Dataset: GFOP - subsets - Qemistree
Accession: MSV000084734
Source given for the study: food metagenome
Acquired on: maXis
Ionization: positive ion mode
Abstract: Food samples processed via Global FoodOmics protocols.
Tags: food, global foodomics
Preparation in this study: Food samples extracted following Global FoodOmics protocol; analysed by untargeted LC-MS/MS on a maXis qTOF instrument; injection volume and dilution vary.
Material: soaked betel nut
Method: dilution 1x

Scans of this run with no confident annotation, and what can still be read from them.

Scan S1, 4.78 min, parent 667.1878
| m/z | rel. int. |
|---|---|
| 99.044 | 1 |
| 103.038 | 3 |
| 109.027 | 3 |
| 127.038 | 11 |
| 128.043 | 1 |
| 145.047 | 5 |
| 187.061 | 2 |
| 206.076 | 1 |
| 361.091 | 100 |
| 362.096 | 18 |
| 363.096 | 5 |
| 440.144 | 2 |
Tentatively COc1cc(-c2cc(=O)c3c(O)c(OC)c(O)c(OC)c3o2)ccc1OC1OC(COC(=O)CC(C)(O)CC(=O)O)C(O)C(O)C1O or a related isomer (C30H34O17, [M+H]+). Class: Flavonoids. Confidence 0.52.
Structure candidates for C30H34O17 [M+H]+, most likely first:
- COc1cc(-c2cc(=O)c3c(O)c(OC)c(OC4OC(COC(=O)CC(C)(O)CC(=O)O)C(O)C(O)C4O)c(OC)c3o2)ccc1O 13%
- COc1cc(-c2cc(=O)c3c(O)c(OC)c(O)c(OC)c3o2)ccc1OC1OC(COC(=O)CC(C)(O)CC(=O)O)C(O)C(O)C1O 9%
- COc1cc(-c2cc(=O)c3c(O)c(OC)c(OC4OC(COC(=O)CC(C)(O)CC(=O)O)C(O)C(O)C4O)cc3o2)cc(OC)c1O (in silico) 7%
- other 71%
Peaks:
- 361.091 C18H17O8+
- 127.038 C6H7O3+

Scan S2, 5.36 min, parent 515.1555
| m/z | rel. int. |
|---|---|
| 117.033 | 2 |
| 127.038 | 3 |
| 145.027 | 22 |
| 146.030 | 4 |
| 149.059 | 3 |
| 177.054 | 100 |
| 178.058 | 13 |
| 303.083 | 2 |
Best ion formula, uncertain: C26H27O11+. Class: Cinnamic acids and derivatives. Confidence 0.90.
Peaks:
- 177.054 C10H9O3+
- 145.027 C9H5O2+

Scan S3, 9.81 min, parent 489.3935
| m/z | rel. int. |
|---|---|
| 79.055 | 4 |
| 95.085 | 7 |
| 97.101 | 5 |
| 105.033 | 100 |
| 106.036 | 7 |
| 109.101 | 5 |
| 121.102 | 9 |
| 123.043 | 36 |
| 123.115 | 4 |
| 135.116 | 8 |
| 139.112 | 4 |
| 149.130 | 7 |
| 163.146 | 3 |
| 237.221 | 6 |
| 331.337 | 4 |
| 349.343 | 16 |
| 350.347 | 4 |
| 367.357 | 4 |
Best ion formula, uncertain: C31H53O4+. Confidence 0.88.
Peaks:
- 367.357 C24H47O2+
- 349.343 C24H45O+
- 237.221 C16H29O+
- 139.112 C9H15O+
- 135.116 C10H15+
- 123.115 C9H15+
- 123.043 C7H7O2+
- 121.102 C9H13+
- 109.101 C8H13+
- 105.033 C7H5O+
- 97.101 C7H13+
- 95.085 C7H11+

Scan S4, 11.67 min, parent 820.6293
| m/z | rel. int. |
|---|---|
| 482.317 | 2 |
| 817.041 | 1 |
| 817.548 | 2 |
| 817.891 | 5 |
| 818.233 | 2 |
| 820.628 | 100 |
Ion formula C46H87NNaO9+; adduct and structure open. This ion alone may not settle the call.

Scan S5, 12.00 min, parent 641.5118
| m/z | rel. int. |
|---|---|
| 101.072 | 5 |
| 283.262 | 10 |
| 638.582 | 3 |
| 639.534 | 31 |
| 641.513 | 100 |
Best ion formula, uncertain: C41H69O5+. This scan alone may not settle the call.
